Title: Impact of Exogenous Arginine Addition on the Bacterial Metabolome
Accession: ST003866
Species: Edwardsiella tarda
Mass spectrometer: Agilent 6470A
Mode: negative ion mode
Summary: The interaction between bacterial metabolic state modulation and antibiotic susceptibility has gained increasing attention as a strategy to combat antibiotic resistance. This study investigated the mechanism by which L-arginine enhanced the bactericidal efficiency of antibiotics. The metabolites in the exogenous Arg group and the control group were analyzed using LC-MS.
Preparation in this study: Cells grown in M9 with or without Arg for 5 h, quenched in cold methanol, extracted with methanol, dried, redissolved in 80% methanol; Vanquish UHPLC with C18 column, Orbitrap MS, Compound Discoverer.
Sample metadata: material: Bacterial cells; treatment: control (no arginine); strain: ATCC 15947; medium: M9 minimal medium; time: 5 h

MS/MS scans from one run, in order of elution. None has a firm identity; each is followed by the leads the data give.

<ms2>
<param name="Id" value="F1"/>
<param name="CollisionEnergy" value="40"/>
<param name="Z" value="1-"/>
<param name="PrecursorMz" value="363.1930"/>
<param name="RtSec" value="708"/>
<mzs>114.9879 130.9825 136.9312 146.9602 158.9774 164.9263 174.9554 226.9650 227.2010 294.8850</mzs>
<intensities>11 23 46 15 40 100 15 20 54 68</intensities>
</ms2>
Best ion formula, uncertain: C17H32O6P-. Another ion of the same compound would help confirm this. Some main peaks are unassigned, so the spectrum may be mixed. The spectrum may be mixed.

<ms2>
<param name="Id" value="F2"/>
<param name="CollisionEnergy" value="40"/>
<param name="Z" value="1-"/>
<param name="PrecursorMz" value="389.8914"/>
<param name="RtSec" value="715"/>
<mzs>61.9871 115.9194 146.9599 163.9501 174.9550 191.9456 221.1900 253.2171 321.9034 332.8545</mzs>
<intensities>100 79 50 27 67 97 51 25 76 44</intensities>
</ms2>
Reads as inorganic or metal-containing ion. (p = 0.80)

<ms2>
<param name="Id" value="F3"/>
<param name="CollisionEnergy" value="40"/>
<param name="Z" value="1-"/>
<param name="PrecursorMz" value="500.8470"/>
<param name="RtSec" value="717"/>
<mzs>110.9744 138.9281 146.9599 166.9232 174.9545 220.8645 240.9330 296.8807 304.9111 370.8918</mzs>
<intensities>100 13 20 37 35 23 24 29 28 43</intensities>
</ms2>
Reads as inorganic or metal-containing ion. (p = 0.80)

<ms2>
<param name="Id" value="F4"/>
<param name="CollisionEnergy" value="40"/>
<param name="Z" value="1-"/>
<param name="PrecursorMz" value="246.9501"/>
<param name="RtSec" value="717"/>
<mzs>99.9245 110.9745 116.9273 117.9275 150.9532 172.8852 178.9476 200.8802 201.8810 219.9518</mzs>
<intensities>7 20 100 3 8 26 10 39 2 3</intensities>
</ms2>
Reads as inorganic or metal-containing ion. (p = 0.80) The spectrum may be mixed.

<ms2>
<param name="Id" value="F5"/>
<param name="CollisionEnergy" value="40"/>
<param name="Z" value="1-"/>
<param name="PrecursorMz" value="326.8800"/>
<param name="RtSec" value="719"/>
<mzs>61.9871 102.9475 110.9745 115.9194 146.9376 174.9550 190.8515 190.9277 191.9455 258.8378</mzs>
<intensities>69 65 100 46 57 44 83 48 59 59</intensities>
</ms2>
Reads as inorganic or metal-containing ion. (p = 0.80) The spectrum may be mixed.

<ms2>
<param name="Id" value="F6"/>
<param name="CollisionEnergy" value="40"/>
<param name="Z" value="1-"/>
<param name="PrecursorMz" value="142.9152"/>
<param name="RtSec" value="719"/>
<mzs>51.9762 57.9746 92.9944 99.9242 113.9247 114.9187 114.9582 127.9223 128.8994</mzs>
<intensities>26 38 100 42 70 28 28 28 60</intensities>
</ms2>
Reads as inorganic or metal-containing ion. (p = 0.65) The spectrum may be mixed.

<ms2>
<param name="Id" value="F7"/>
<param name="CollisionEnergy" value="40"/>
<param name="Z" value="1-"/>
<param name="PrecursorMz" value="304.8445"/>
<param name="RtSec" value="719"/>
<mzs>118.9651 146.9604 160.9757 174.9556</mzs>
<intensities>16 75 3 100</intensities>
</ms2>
Reads as inorganic or metal-containing ion. (p = 0.65) The spectrum may be mixed.
